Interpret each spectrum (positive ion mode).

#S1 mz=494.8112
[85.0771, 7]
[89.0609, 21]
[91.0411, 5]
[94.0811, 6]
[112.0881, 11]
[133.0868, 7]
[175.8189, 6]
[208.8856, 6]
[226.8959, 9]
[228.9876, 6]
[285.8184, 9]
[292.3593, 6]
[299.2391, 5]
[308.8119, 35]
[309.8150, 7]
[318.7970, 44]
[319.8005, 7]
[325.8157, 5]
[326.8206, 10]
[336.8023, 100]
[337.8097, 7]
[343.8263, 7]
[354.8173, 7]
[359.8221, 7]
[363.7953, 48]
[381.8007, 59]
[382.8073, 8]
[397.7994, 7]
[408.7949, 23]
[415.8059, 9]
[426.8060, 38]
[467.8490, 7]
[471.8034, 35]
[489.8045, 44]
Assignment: Likely inorganic or metal-containing ion. Estimated probability 0.80. tR 6.2 min.

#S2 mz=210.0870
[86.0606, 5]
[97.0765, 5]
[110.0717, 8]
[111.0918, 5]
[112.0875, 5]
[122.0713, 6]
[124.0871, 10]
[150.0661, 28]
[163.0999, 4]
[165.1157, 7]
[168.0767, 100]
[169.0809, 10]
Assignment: Tentative composition C9H12N3O3+. Estimated probability 0.85. tR 6.0 min.
Assigned peaks: 86.0606: C4H8NO+; 97.0765: C5H9N2+; 110.0717: C5H8N3+; 111.0918: C6H11N2+; 112.0875: C5H10N3+; 122.0713: C6H8N3+; 124.0871: C6H10N3+; 150.0661: C7H8N3O+; 168.0767: C7H10N3O2+

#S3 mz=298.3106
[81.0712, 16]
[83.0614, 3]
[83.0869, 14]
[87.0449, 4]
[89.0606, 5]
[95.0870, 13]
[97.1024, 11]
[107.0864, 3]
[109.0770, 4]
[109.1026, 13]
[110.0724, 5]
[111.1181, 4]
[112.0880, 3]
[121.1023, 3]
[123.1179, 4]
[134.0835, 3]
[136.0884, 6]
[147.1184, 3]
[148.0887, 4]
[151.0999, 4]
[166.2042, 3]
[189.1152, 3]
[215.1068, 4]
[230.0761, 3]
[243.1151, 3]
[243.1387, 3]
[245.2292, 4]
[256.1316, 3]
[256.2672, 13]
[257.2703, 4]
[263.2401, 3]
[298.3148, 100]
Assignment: By mass alone: 89.0606 C4H9O2+, 87.0449 C4H7O2+. Often a marker: 89.0606 (polyethylene glycol unit); isomers are possible. tR 5.9 min.

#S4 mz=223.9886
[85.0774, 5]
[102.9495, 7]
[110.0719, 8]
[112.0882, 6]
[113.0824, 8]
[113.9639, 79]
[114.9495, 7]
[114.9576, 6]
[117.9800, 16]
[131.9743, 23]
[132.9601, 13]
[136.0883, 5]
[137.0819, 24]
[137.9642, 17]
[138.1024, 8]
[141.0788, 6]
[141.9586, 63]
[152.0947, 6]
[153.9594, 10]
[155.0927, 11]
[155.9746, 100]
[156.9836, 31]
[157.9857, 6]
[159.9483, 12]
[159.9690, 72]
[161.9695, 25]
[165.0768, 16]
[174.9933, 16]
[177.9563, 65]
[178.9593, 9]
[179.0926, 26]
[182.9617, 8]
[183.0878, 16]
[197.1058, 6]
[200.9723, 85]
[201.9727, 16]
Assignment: Likely inorganic or metal-containing ion. Estimated probability 0.80. tR 6.1 min.

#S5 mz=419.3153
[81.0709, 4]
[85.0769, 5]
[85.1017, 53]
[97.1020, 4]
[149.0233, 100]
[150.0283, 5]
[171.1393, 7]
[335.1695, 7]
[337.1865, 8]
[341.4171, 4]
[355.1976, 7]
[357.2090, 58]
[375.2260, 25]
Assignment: Tentatively Diisononyl phthalate, CC(C)CCCCCCOC(=O)c1ccccc1C(=O)OCCCCCCC(C)C or a related isomer (C26H42O4, [M+H]+). Class: Benzene and substituted derivatives. Estimated probability 0.56. tR 6.2 min.
Chance of each structure for C26H42O4 [M+H]+: Diisononyl phthalate, CC(C)CCCCCCOC(=O)c1ccccc1C(=O)OCCCCCCC(C)C 0.56; Dinonyl phthalate, CCCCCCCCCOC(=O)c1ccccc1C(=O)OCCCCCCCCC 0.04; something else 0.40
Assigned peaks: 81.0709: C6H9+; 85.1017: C6H13+; 97.1020: C7H13+; 149.0233: C8H5O3+; 171.1393: C10H19O2+

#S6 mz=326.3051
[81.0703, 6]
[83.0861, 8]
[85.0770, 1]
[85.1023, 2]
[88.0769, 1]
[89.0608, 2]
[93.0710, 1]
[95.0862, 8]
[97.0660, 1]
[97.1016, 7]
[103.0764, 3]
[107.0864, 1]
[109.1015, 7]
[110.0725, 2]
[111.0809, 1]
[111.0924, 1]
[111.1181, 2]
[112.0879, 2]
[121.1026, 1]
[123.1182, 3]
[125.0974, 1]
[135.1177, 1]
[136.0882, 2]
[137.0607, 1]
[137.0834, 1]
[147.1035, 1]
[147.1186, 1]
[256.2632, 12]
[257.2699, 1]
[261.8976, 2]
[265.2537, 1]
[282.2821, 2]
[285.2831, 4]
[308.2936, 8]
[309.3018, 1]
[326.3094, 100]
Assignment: By mass alone: 111.0924 C6H11N2+, 111.0809 C7H11O+, 109.1015 C8H13+, 107.0864 C8H11+, 103.0764 C5H11O2+, 97.1016 C7H13+, 95.0862 C7H11+, 83.0861 C6H11+, 81.0703 C6H9+. tR 6.1 min.

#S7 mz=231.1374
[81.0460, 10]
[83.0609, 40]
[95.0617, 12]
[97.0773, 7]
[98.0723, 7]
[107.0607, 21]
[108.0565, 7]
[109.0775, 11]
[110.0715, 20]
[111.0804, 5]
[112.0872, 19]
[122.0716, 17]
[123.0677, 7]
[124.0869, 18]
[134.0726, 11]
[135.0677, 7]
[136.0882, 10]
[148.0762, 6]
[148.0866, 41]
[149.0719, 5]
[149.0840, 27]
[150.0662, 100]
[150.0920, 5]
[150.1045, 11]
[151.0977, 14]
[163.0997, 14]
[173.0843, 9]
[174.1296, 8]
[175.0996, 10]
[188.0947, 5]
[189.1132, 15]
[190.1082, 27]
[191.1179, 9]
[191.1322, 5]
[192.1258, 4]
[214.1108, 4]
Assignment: By mass alone: 124.0869 C6H10N3+, 122.0716 C6H8N3+, 112.0872 C5H10N3+, 110.0715 C5H8N3+, 83.0609 C4H7N2+. Often a marker: 110.0715 (histidine immonium); isomers are possible. tR 6.2 min.

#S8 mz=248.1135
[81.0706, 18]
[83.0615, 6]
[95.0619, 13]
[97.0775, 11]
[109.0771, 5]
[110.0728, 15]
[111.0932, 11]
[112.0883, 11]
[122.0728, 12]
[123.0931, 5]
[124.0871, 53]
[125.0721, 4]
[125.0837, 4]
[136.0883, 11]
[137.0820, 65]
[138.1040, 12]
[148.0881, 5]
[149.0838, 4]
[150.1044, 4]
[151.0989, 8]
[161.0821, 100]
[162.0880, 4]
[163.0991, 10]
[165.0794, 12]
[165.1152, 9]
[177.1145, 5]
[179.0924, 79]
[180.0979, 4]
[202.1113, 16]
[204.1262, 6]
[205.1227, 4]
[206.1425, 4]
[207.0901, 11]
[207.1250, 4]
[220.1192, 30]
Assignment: Tentative composition C11H14N5O2+. Estimated probability 0.61. tR 6.3 min.
Assigned peaks: 81.0706: C6H9+; 83.0615: C4H7N2+; 109.0771: C6H9N2+; 122.0728: C8H10O+•; 124.0871: C6H10N3+; 125.0721: C6H9N2O+; 137.0820: C6H9N4+; 148.0881: C8H10N3+; 151.0989: C7H11N4+; 161.0821: C8H9N4+; 163.0991: C8H11N4+; 165.0794: C9H11NO2+•; 179.0924: C8H11N4O+; 220.1192: C10H14N5O+

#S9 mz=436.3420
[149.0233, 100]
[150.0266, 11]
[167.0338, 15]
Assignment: C26H46NO4+; most likely C26H42O4 as [M+NH4]+. No structure assigned. Class: Benzene and substituted derivatives. Estimated probability 0.84. tR 6.1 min.
Chance of each structure for C26H42O4 [M+NH4]+: Dinonyl phthalate, CCCCCCCCCOC(=O)c1ccccc1C(=O)OCCCCCCCCC 0.10; dinonan-2-yl benzene-1,3-dicarboxylate, CCCCCCCC(C)OC(=O)c1cccc(C(=O)OC(C)CCCCCCC)c1 0.03; Di(2,6-dimethyl-4-heptyl) phthalate, CC(C)CC(CC(C)C)OC(=O)c1ccccc1C(=O)OC(CC(C)C)CC(C)C 0.03; something else 0.84
Assigned peaks: 149.0233: C8H5O3+; 167.0338: C8H7O4+

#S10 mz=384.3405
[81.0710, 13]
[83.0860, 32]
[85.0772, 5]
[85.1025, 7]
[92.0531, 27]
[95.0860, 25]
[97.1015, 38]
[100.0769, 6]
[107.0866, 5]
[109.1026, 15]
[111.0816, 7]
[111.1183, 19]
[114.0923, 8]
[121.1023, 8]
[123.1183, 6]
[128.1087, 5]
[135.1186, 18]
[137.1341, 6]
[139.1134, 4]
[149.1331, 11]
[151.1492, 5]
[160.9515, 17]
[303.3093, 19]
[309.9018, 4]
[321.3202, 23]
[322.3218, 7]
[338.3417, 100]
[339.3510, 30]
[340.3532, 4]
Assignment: By mass alone: 149.1331 C11H17+, 114.0923 C6H12NO+, 97.1015 C7H13+, 95.0860 C7H11+, 83.0860 C6H11+. tR 6.0 min.

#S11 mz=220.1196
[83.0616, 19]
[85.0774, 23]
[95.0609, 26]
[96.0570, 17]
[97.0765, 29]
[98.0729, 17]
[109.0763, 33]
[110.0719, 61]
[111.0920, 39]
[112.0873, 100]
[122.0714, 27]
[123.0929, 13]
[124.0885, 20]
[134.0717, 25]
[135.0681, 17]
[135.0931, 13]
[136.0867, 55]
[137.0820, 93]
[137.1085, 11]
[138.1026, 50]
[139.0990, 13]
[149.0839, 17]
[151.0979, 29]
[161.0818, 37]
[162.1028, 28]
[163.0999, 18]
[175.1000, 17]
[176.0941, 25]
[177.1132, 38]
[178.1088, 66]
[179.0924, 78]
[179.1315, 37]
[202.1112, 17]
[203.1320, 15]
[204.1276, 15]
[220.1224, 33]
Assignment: Tentative composition C10H14N5O+. Estimated probability 0.69. tR 6.3 min.
Assigned peaks: 95.0609: C5H7N2+; 97.0765: C5H9N2+; 109.0763: C6H9N2+; 110.0719: C5H8N3+; 111.0920: C6H11N2+; 112.0873: C5H10N3+; 122.0714: C6H8N3+; 123.0929: C7H11N2+; 134.0717: C7H8N3+; 135.0681: C8H9NO+•; 136.0867: C7H10N3+; 137.0820: C6H9N4+; 137.1085: C8H13N2+; 138.1026: C7H12N3+; 139.0990: C6H11N4+; 151.0979: C7H11N4+; 161.0818: C8H9N4+; 162.1028: C9H12N3+; 176.0941: C8H10N5+; 178.1088: C8H12N5+; 179.0924: C8H11N4O+; 220.1224: C10H14N5O+ (precursor)

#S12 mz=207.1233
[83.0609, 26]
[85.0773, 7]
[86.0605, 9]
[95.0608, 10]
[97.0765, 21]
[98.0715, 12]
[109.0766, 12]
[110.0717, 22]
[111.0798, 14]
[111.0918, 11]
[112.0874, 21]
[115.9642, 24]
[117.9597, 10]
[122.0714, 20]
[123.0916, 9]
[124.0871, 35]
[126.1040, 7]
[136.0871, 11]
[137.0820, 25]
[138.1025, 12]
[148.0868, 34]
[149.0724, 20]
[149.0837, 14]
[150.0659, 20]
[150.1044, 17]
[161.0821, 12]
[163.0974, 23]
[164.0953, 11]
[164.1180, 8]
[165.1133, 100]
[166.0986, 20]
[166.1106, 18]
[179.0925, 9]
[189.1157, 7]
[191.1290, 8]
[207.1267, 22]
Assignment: Tentative composition C10H15N4O+. This spectrum alone may not be enough to confirm it. Estimated probability 0.67. tR 5.9 min.
Assigned peaks: 83.0609: C4H7N2+; 86.0605: C4H8NO+; 95.0608: C5H7N2+; 97.0765: C5H9N2+; 98.0715: C4H8N3+; 109.0766: C6H9N2+; 110.0717: C5H8N3+; 111.0918: C6H11N2+; 112.0874: C5H10N3+; 122.0714: C6H8N3+; 123.0916: C7H11N2+; 124.0871: C6H10N3+; 136.0871: C7H10N3+; 137.0820: C6H9N4+; 138.1025: C7H12N3+; 148.0868: C8H10N3+; 149.0837: C9H11NO+•; 150.0659: C7H8N3O+; 161.0821: C8H9N4+; 163.0974: C8H11N4+; 164.0953: C9H12N2O+•; 164.1180: C9H14N3+; 165.1133: C8H13N4+; 166.0986: C8H12N3O+; 166.1106: C9H14N2O+•; 179.0925: C8H11N4O+; 207.1267: C10H15N4O+ (precursor)

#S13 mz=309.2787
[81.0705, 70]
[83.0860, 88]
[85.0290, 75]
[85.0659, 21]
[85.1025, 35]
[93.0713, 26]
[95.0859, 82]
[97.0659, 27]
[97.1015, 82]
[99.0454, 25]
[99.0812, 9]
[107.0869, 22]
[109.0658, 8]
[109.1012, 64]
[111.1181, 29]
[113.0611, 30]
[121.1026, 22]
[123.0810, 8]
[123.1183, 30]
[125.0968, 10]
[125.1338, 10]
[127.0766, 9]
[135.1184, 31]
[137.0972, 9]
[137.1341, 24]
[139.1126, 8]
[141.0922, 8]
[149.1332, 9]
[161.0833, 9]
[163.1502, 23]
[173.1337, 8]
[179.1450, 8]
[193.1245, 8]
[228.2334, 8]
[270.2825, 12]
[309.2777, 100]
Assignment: Ranked ion formulas (unconfirmed): C20H37O2+, score 0.89. If right, neutral C20H36O2, [M+H]+. If C20H37O2+: fragment formulas: 149.1332 C11H17+, 141.0922 C8H13O2+, 139.1126 C9H15O+, 137.0972 C9H13O+, 127.0766 C7H11O2+, 125.1338 C9H17+, 125.0968 C8H13O+, 123.0810 C8H11O+, 111.1181 C8H15+, 109.1012 C8H13+, 109.0658 C7H9O+, 99.0812 C6H11O+, 97.1015 C7H13+, 97.0659 C6H9O+, 95.0859 C7H11+, 85.0659 C5H9O+, 85.0290 C4H5O2+, 83.0860 C6H11+, 81.0705 C6H9+. tR 5.9 min.

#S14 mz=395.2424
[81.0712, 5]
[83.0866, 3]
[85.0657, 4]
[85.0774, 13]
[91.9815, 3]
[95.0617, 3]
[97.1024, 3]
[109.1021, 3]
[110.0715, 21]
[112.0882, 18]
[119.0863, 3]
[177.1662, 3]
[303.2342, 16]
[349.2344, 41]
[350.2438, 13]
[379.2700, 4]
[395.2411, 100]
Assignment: By mass alone: 119.0863 C9H11+, 110.0715 C5H8N3+, 109.1021 C8H13+, 85.0657 C5H9O+. Often a marker: 110.0715 (histidine immonium); isomers are possible. tR 6.0 min.

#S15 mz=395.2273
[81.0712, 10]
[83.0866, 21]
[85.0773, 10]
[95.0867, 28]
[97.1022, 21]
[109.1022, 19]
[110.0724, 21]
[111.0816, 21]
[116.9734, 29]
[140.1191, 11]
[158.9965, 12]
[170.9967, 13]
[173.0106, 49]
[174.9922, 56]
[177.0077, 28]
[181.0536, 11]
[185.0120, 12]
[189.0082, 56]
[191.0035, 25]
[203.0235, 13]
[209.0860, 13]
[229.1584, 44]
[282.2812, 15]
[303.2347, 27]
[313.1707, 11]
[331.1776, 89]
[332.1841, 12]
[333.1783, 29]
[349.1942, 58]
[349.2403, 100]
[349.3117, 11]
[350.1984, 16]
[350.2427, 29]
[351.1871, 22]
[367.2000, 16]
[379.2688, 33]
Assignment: Probably not a sample metabolite as such: calcium adduct ion, CaC16H39N2O4S+. Estimated probability 0.64. tR 5.8 min.

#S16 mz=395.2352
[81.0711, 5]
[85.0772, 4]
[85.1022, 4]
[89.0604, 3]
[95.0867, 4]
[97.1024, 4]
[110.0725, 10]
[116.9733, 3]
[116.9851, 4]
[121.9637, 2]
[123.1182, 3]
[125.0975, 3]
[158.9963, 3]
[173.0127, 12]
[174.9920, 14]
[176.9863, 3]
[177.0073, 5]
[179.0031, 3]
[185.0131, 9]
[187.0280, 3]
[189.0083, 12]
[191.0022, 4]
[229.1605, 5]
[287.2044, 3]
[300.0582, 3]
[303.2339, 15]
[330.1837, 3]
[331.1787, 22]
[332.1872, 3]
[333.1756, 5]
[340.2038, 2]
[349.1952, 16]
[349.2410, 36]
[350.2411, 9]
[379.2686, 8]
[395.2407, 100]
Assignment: Neutral losses: C2H6O to 349.1952. By mass alone: 89.0604 C4H9O2+, 85.1022 C6H13+. tR 5.9 min.

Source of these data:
Source: Homo sapiens
Acquired on: Q Exactive
Preparation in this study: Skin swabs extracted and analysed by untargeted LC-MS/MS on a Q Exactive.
Material: skin swab
Project: MS Person Group 2
